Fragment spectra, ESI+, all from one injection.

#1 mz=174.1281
• 118.066	10 C8H8N+ (C4H8 lost)
• 132.081	23 C9H10N+ (C3H6 lost)
• 144.081	3 C10H10N+ (C2H6 lost)
• 145.089	5 C10H11N+•
• 146.097	9 C10H12N+ (C2H4 lost)
• 157.101	2 C12H13+ (NH3 lost)
• 158.097	3 C11H12N+ (CH4 lost)
• 159.104	9 C11H13N+•
• 169.034	2
• 174.128	100 C12H16N+ precursor
ID: Likely 2,2,4-Trimethyl-1,2-dihydroquinoline, CC1=CC(C)(C)Nc2ccccc21 (C12H15N, [M+H]+). Class: Quinolines and derivatives. Confidence 0.86. Elutes at 833 s.
Ranked candidates for C12H15N [M+H]+: 2,2,4-Trimethyl-1,2-dihydroquinoline, CC1=CC(C)(C)Nc2ccccc21 (86%); other (14%)

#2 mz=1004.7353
• 111.117	9 C8H15+
• 133.102	12 C10H13+
• 135.117	22 C10H15+
• 173.133	100 C13H17+
• 175.148	11 C13H19+
• 177.163	15
• 185.133	14 C14H17+
• 255.212	11 C19H27+
• 257.228	13 C19H29+
• 259.242	47 C19H31+
ID: Ion formula probably C65H98NO7+. Confidence 0.54. Elutes at 857 s.

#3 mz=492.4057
• 57.071	12 C4H9+
• 74.097	100
• 94.941	5
• 118.999	5
• 125.901	5
ID: Ion formula probably C30H54NO4+. This scan alone may not settle the call. Confidence 0.69. Elutes at 808 s.

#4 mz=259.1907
• 55.055	16 C4H7+
• 57.071	27 C4H9+
• 71.086	33 C5H11+
• 83.050	19 C5H7O+
• 101.060	99 C5H9O2+
• 111.045	72 C6H7O2+
• 129.055	100 C6H9O3+
• 147.065	37 C6H11O4+
• 154.969	11
ID: [M+H]+ of C14H26O4; probably Mono(2-ethylhexyl) adipate, CCCCC(CC)COC(=O)CCCCC(=O)O or a near isomer. Confidence 0.83. Elutes at 827 s.
Ranked candidates for C14H26O4 [M+H]+: Mono(2-ethylhexyl) adipate, CCCCC(CC)COC(=O)CCCCC(=O)O (40%); Diisobutyl adipate, CC(C)COC(=O)CCCCC(=O)OCC(C)C (4%); other (56%)

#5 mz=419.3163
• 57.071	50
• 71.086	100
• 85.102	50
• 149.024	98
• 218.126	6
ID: Formula candidates: C26H43O4+ (64% of fragment height). If right, neutral C26H42O4, [M+H]+. Under C26H43O4+: peaks explained: 149.024 C8H5O3+, 85.102 C6H13+, 71.086 C5H11+, 57.071 C4H9+. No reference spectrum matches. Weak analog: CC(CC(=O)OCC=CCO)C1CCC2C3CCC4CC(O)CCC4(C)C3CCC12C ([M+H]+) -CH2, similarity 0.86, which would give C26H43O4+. Elutes at 866 s.

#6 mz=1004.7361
• 111.118	9 C8H15+
• 133.102	12 C10H13+
• 135.117	15 C10H15+
• 173.133	100 C13H17+
• 175.149	8 C13H19+
• 177.165	11 C13H21+
• 185.133	12 C14H17+
• 255.211	13
• 257.228	21 C19H29+
• 259.243	43 C19H31+
ID: Ion formula probably C65H98NO7+. Confidence 0.54. Elutes at 816 s.

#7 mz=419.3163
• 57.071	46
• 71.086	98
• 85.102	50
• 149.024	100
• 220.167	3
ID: Formula candidates: C26H43O4+ (70% of fragment height). If right, neutral C26H42O4, [M+H]+. Under C26H43O4+: peaks explained: 149.024 C8H5O3+, 85.102 C6H13+, 71.086 C5H11+, 57.071 C4H9+. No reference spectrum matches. Elutes at 829 s.

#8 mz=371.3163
• 55.055	9 C4H7+
• 57.071	31 C4H9+
• 71.086	37 C5H11+
• 83.050	12 C5H7O+
• 101.060	86 C5H9O2+
• 111.045	75 C6H7O2+
• 129.055	100 C6H9O3+
• 147.065	68 C6H11O4+
• 163.039	97
• 217.152	21
ID: Likely Di(2-ethylhexyl) adipate, CCCCC(CC)COC(=O)CCCCC(=O)OCC(CC)CCCC (C22H42O4, [M+H]+). Confidence 0.86. Elutes at 807 s.
Ranked candidates for C22H42O4 [M+H]+: Di(2-ethylhexyl) adipate, CCCCC(CC)COC(=O)CCCCC(=O)OCC(CC)CCCC (86%); other (14%)

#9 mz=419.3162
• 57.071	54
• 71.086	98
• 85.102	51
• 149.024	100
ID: Fragments with one fitting formula: 149.024 C8H5O3+, 85.102 C6H13+, 71.086 C5H11+. Often a marker: 149.024 (phthalate); isomers are possible. No confident formula. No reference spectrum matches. Elutes at 850 s.

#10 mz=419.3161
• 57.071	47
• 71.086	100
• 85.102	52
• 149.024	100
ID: Fragments with one fitting formula: 149.024 C8H5O3+, 85.102 C6H13+. Often a marker: 149.024 (phthalate); isomers are possible. No confident formula. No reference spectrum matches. Elutes at 861 s.

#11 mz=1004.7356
• 133.102	14 C10H13+
• 135.117	23 C10H15+
• 173.133	100 C13H17+
• 175.149	9 C13H19+
• 177.164	16 C13H21+
• 185.133	11 C14H17+
• 255.212	14 C19H27+
• 257.227	16 C19H29+
• 259.243	46 C19H31+
• 401.269	9
ID: Ion formula probably C65H98NO7+. Confidence 0.54. Elutes at 863 s.

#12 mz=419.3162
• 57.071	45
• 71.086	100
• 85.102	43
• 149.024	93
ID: Fragments with one fitting formula: 149.024 C8H5O3+, 85.102 C6H13+, 71.086 C5H11+. Often a marker: 149.024 (phthalate); isomers are possible. No confident formula. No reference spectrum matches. Elutes at 796 s.

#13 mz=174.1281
• 106.066	2 C7H8N+ (C5H8 lost)
• 118.066	9 C8H8N+ (C4H8 lost)
• 132.081	26 C9H10N+ (C3H6 lost)
• 134.097	2 C9H12N+ (C3H4 lost)
• 144.081	3 C10H10N+ (C2H6 lost)
• 145.089	4 C10H11N+•
• 146.097	10 C10H12N+ (C2H4 lost)
• 158.097	3 C11H12N+ (CH4 lost)
• 159.105	7 C11H13N+•
• 174.128	100 C12H16N+ precursor
ID: Likely 2,2,4-Trimethyl-1,2-dihydroquinoline, CC1=CC(C)(C)Nc2ccccc21 (C12H15N, [M+H]+). Confidence 0.86. Elutes at 871 s.
Ranked candidates for C12H15N [M+H]+: 2,2,4-Trimethyl-1,2-dihydroquinoline, CC1=CC(C)(C)Nc2ccccc21 (86%); other (14%)

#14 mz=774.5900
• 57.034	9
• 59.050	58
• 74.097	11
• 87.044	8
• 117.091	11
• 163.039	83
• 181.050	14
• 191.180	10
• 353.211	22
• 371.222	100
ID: Fragments with one fitting formula: 117.091 C6H13O2+, 87.044 C4H7O2+, 74.097 C4H12N+. No confident formula. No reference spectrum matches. Elutes at 808 s.

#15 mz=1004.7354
• 111.117	13 C8H15+
• 133.101	15 C10H13+
• 135.118	19 C10H15+
• 173.133	100 C13H17+
• 177.164	19 C13H21+
• 185.132	11
• 189.164	10 C14H21+
• 257.227	16 C19H29+
• 259.242	50 C19H31+
• 303.328	13
ID: Ion formula probably C65H98NO7+. Confidence 0.54. Elutes at 879 s.

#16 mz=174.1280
• 57.071	2 C4H9+
• 118.066	10 C8H8N+ (C4H8 lost)
• 131.073	3 C9H9N+•
• 132.081	25 C9H10N+ (C3H6 lost)
• 144.081	3 C10H10N+ (C2H6 lost)
• 145.089	5 C10H11N+•
• 146.097	12 C10H12N+ (C2H4 lost)
• 158.096	2 C11H12N+ (CH4 lost)
• 159.105	9 C11H13N+•
• 174.128	100 C12H16N+ precursor
ID: Likely 2,2,4-Trimethyl-1,2-dihydroquinoline, CC1=CC(C)(C)Nc2ccccc21 (C12H15N, [M+H]+). Confidence 0.86. Elutes at 855 s.
Ranked candidates for C12H15N [M+H]+: 2,2,4-Trimethyl-1,2-dihydroquinoline, CC1=CC(C)(C)Nc2ccccc21 (86%); other (14%)

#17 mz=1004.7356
• 111.117	10 C8H15+
• 123.117	10 C9H15+
• 135.117	16 C10H15+
• 149.132	10
• 173.133	100 C13H17+
• 177.164	15 C13H21+
• 185.133	13 C14H17+
• 255.211	16 C19H27+
• 257.226	17
• 259.242	42 C19H31+
ID: Ion formula probably C65H98NO7+. Confidence 0.54. Elutes at 827 s.

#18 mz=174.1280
• 118.066	10 C8H8N+ (C4H8 lost)
• 131.073	2
• 132.081	24 C9H10N+ (C3H6 lost)
• 144.081	3 C10H10N+ (C2H6 lost)
• 145.089	3 C10H11N+•
• 146.097	12 C10H12N+ (C2H4 lost)
• 158.097	3 C11H12N+ (CH4 lost)
• 159.104	7 C11H13N+•
• 169.035	2
• 174.128	100 C12H16N+ precursor
ID: Likely 2,2,4-Trimethyl-1,2-dihydroquinoline, CC1=CC(C)(C)Nc2ccccc21 (C12H15N, [M+H]+). Confidence 0.86. Elutes at 876 s.
Ranked candidates for C12H15N [M+H]+: 2,2,4-Trimethyl-1,2-dihydroquinoline, CC1=CC(C)(C)Nc2ccccc21 (86%); other (14%)

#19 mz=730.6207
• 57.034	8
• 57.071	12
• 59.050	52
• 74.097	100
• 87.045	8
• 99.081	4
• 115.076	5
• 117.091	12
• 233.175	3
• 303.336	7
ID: Fragments with one fitting formula: 117.091 C6H13O2+, 115.076 C6H11O2+, 87.045 C4H7O2+, 74.097 C4H12N+. No confident formula. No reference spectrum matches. Elutes at 830 s.

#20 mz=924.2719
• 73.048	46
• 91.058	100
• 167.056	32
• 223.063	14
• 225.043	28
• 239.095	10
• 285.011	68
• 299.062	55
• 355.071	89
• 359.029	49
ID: Likely siloxane background ion. Confidence 0.95. Elutes at 840 s.

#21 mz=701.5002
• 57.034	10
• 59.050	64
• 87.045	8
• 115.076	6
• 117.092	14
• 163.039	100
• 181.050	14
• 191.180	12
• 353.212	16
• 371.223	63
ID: Fragments with one fitting formula: 117.092 C6H13O2+, 115.076 C6H11O2+, 87.045 C4H7O2+. No confident formula. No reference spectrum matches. Elutes at 808 s.

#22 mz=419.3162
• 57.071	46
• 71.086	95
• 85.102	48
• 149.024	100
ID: Formula candidates: C26H43O4+ (72% of fragment height). If right, neutral C26H42O4, [M+H]+. Under C26H43O4+: assigned ions: 149.024 C8H5O3+, 85.102 C6H13+, 71.086 C5H11+, 57.071 C4H9+. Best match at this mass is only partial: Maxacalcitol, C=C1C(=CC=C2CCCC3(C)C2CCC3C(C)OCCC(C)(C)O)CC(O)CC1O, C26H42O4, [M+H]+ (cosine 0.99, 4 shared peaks). Elutes at 801 s.

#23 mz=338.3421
• 57.071	7 C4H9+
• 69.071	8 C5H9+
• 83.086	9 C6H11+
• 88.076	9 C4H10NO+
• 95.086	5 C7H11+
• 97.102	5 C7H13+
• 101.060	8
• 218.859	13
• 256.264	100 C16H34NO+ (C6H10 lost)
• 338.342	63 C22H44NO+ precursor
ID: C22H44NO+; most likely C22H43NO as [M+H]+. No structure assigned. Confidence 0.71. Elutes at 824 s.
Ranked candidates for C22H43NO [M+H]+: N-cyclohexylhexadecanamide, CCCCCCCCCCCCCCCC(=O)NC1CCCCC1 (11%); other (89%)

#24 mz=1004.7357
• 111.117	8 C8H15+
• 133.102	13 C10H13+
• 135.116	18 C10H15+
• 149.134	8 C11H17+
• 173.133	100 C13H17+
• 177.164	12 C13H21+
• 185.133	11 C14H17+
• 255.212	10 C19H27+
• 257.227	19 C19H29+
• 259.243	39 C19H31+
ID: Ion formula probably C65H98NO7+. Confidence 0.54. Elutes at 839 s.

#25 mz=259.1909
• 55.055	15 C4H7+
• 57.071	34 C4H9+
• 71.086	37 C5H11+
• 83.050	18 C5H7O+
• 101.060	100 C5H9O2+
• 111.045	75 C6H7O2+
• 129.055	79 C6H9O3+
• 135.117	5 C10H15+
• 147.065	48 C6H11O4+
• 154.970	10
ID: [M+H]+ of C14H26O4; probably Mono(2-ethylhexyl) adipate, CCCCC(CC)COC(=O)CCCCC(=O)O or a near isomer. Confidence 0.83. Elutes at 816 s.
Ranked candidates for C14H26O4 [M+H]+: Mono(2-ethylhexyl) adipate, CCCCC(CC)COC(=O)CCCCC(=O)O (40%); Diisobutyl adipate, CC(C)COC(=O)CCCCC(=O)OCC(C)C (4%); other (56%)

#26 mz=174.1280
• 57.071	2 C4H9+
• 118.066	10 C8H8N+ (C4H8 lost)
• 131.074	2
• 132.081	22 C9H10N+ (C3H6 lost)
• 144.081	3 C10H10N+ (C2H6 lost)
• 145.089	5 C10H11N+•
• 146.097	12 C10H12N+ (C2H4 lost)
• 158.097	3 C11H12N+ (CH4 lost)
• 159.104	7 C11H13N+•
• 174.128	100 C12H16N+ precursor
ID: Likely 2,2,4-Trimethyl-1,2-dihydroquinoline, CC1=CC(C)(C)Nc2ccccc21 (C12H15N, [M+H]+). Confidence 0.86. Elutes at 860 s.
Ranked candidates for C12H15N [M+H]+: 2,2,4-Trimethyl-1,2-dihydroquinoline, CC1=CC(C)(C)Nc2ccccc21 (86%); other (14%)

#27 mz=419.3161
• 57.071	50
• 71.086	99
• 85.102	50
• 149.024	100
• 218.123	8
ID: Fragments with one fitting formula: 149.024 C8H5O3+, 85.102 C6H13+, 71.086 C5H11+. Often a marker: 149.024 (phthalate); isomers are possible. No confident formula. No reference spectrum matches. Elutes at 876 s.

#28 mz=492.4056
• 53.912	7
• 57.071	11 C4H9+
• 74.097	100
• 303.312	15
• 303.350	13
• 381.464	7
• 411.730	6
ID: Ion formula probably C30H54NO4+. This scan alone may not settle the call. Confidence 0.70. Elutes at 814 s.

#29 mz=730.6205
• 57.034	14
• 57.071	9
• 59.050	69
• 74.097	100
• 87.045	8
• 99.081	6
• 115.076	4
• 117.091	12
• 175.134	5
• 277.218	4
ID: Fragments with one fitting formula: 117.091 C6H13O2+, 99.081 C6H11O+, 87.045 C4H7O2+, 74.097 C4H12N+. No confident formula. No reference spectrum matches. Elutes at 836 s.

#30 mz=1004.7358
• 111.118	9 C8H15+
• 133.101	10 C10H13+
• 135.118	17 C10H15+
• 173.133	100 C13H17+
• 177.164	14 C13H21+
• 185.133	13 C14H17+
• 255.211	10 C19H27+
• 257.228	19 C19H29+
• 259.243	38 C19H31+
• 303.343	12
ID: Ion formula probably C65H98NO7+. Confidence 0.54. Elutes at 845 s.

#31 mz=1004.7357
• 133.101	11 C10H13+
• 135.117	23 C10H15+
• 173.133	100 C13H17+
• 175.149	9 C13H19+
• 177.164	15 C13H21+
• 185.132	12 C14H17+
• 218.164	16
• 255.211	10 C19H27+
• 257.227	12 C19H29+
• 259.243	45 C19H31+
ID: Ion formula probably C65H98NO7+. Confidence 0.54. Elutes at 869 s.

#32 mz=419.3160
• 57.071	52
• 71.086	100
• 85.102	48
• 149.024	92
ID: Fragments with one fitting formula: 149.024 C8H5O3+, 85.102 C6H13+, 71.086 C5H11+. Often a marker: 149.024 (phthalate); isomers are possible. No confident formula. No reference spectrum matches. Elutes at 855 s.

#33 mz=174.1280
• 57.071	2 C4H9+
• 118.066	12 C8H8N+ (C4H8 lost)
• 132.081	25 C9H10N+ (C3H6 lost)
• 144.081	3 C10H10N+ (C2H6 lost)
• 145.089	4 C10H11N+•
• 146.096	11 C10H12N+ (C2H4 lost)
• 158.097	3 C11H12N+ (CH4 lost)
• 159.105	8 C11H13N+•
• 169.035	2
• 174.128	100 C12H16N+ precursor
ID: Likely 2,2,4-Trimethyl-1,2-dihydroquinoline, CC1=CC(C)(C)Nc2ccccc21 (C12H15N, [M+H]+). Class: Quinolines and derivatives. Confidence 0.86. Elutes at 881 s.
Ranked candidates for C12H15N [M+H]+: 2,2,4-Trimethyl-1,2-dihydroquinoline, CC1=CC(C)(C)Nc2ccccc21 (86%); other (14%)

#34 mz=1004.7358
• 131.086	9 C10H11+
• 133.102	11 C10H13+
• 135.117	20 C10H15+
• 173.133	100 C13H17+
• 175.149	10 C13H19+
• 177.164	11 C13H21+
• 185.133	10 C14H17+
• 255.212	9 C19H27+
• 257.226	15
• 259.242	33 C19H31+
ID: Ion formula probably C65H98NO7+. Confidence 0.54. Elutes at 833 s.

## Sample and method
MS platform: Q Exactive HF
Material: PAINS compound standards
Run type: standard
Data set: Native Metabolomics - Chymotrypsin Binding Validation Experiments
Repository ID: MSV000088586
